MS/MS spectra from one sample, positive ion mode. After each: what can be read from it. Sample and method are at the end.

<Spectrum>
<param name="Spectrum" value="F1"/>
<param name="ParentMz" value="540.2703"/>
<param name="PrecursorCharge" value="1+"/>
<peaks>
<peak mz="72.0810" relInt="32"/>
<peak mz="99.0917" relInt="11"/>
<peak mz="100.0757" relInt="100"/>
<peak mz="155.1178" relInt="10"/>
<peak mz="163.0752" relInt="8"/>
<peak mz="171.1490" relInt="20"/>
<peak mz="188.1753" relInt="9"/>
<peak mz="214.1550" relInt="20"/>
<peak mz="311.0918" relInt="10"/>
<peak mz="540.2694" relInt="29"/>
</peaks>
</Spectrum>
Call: C29H38N3O7+; most likely C29H37N3O7 as [M+H]+. No structure assigned. Elutes at 3.7 min.
Peak formulas, by exact mass: m/z 540.2694 C29H38N3O7+ (precursor) | m/z 311.0918 C18H15O5+ | m/z 214.1550 C10H20N3O2+ | m/z 188.1753 C9H22N3O+ | m/z 171.1490 C9H19N2O+ | m/z 163.0752 C10H11O2+ | m/z 155.1178 C8H15N2O+ | m/z 100.0757 C5H10NO+ | m/z 99.0917 C5H11N2+ | m/z 72.0810 C4H10N+

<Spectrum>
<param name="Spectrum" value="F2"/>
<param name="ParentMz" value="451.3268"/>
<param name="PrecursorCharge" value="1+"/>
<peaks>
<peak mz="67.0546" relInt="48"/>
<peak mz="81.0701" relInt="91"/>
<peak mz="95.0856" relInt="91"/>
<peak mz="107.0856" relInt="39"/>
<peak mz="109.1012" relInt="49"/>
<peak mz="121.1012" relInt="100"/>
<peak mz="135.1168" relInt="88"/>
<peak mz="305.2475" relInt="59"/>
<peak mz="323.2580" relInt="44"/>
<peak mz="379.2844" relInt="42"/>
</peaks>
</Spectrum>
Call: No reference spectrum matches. Tentative formulas, best first: C23H47O8+ 0.87. The first would be C23H46O8 as [M+H]+. Assuming C23H47O8+: fragments: 379.2844 C23H39O4+, 323.2580 C20H35O3+, 305.2475 C20H33O2+, 109.1012 C8H13+, 107.0856 C8H11+, 95.0856 C7H11+, 81.0701 C6H9+, 67.0546 C5H7+. Elutes at 3.7 min.

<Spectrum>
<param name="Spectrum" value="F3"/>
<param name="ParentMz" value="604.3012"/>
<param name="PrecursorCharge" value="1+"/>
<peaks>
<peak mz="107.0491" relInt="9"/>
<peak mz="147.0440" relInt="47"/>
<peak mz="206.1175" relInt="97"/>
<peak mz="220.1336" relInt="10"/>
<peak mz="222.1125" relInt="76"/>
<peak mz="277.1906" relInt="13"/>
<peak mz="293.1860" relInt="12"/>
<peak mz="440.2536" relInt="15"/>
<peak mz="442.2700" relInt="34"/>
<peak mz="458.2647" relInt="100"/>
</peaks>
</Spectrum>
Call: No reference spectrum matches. Tentative formulas, best first: C34H42N3O7+ 0.20. By mass alone: 107.0491 C7H7O+. Elutes at 3.7 min.

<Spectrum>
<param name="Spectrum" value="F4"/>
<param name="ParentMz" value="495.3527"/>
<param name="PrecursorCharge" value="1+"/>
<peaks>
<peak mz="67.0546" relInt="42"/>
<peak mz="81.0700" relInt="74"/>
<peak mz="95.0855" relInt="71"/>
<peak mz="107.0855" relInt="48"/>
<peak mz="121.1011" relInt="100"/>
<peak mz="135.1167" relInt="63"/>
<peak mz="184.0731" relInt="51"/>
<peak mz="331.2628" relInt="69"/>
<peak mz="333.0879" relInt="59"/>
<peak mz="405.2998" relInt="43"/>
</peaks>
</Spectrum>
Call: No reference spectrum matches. No confident formula. By mass alone: 107.0855 C8H11+, 95.0855 C7H11+, 81.0700 C6H9+, 67.0546 C5H7+. Elutes at 3.6 min.

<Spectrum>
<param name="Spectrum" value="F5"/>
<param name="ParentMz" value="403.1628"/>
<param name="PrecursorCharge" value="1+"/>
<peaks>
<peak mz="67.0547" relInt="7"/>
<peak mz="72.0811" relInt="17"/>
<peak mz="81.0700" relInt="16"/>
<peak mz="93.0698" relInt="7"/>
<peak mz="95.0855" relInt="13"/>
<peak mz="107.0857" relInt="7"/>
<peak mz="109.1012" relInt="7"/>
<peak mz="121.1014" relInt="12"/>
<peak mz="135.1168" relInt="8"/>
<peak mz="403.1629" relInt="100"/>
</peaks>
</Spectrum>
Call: Best ion formula, uncertain: C22H24N2NaO4+. Another ion of the same compound would help confirm this. Elutes at 3.7 min.
Peak formulas, by exact mass: m/z 403.1629 C22H24N2NaO4+ (precursor) | m/z 109.1012 C8H13+ | m/z 107.0857 C8H11+ | m/z 95.0855 C7H11+ | m/z 93.0698 C7H9+ | m/z 81.0700 C6H9+ | m/z 72.0811 C4H10N+ | m/z 67.0547 C5H7+

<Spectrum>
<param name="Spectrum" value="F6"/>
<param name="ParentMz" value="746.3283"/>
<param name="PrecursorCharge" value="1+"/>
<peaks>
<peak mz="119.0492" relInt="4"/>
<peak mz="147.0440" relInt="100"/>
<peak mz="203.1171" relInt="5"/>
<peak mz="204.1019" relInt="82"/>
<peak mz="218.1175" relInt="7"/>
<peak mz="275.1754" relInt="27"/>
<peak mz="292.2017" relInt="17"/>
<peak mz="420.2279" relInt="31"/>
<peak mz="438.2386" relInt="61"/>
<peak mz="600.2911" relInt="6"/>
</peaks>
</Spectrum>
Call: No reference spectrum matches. Tentative formulas, best first: C40H48N3O11+ 0.17. Elutes at 3.6 min.

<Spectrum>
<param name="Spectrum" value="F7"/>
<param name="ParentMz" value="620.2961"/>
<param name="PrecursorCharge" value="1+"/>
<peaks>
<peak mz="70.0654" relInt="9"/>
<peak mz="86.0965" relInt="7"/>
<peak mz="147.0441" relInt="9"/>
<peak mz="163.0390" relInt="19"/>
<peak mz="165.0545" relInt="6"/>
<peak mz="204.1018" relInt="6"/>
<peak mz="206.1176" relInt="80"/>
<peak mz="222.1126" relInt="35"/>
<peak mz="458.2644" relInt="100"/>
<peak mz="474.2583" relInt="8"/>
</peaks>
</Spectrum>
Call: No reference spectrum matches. Tentative formulas, best first: C34H42N3O8+ 0.11. By mass alone: 86.0965 C5H12N+, 70.0654 C4H8N+. Elutes at 3.6 min.

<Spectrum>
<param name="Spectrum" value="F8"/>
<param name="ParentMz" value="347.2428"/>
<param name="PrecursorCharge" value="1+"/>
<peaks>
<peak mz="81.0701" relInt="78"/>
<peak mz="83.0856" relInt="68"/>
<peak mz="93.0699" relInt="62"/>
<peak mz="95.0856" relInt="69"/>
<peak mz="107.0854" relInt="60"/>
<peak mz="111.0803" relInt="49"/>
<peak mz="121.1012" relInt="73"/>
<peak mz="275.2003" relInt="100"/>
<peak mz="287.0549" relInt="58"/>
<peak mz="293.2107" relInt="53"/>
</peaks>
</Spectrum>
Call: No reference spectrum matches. No confident formula. Precursor loses 3 H2O to 293.2107. By mass alone: 111.0803 C7H11O+, 107.0854 C8H11+, 95.0856 C7H11+, 93.0699 C7H9+, 83.0856 C6H11+, 81.0701 C6H9+. Elutes at 3.7 min.

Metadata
Source given for the study: environmental samples
Acquired on: Q Exactive
Run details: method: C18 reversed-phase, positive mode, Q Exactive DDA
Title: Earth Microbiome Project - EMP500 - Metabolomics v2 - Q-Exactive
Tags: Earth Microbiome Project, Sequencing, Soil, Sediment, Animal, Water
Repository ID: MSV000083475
